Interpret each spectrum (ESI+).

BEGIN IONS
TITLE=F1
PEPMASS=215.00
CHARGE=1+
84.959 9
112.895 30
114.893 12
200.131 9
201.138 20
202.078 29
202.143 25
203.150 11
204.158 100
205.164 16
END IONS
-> Unknown. It comes off at 7.1 min.

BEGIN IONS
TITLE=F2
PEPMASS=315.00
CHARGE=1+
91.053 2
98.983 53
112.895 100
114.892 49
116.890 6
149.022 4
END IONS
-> Reads as inorganic or metal-containing ion. It comes off at 7.1 min.

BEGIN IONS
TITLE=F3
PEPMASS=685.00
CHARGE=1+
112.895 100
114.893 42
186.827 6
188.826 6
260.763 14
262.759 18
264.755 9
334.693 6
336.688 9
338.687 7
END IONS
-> Reads as inorganic or metal-containing ion. It comes off at 7.1 min.

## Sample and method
Sample metadata: run type: blank; method: pre-defined method, reversed-phase LC-HRMS
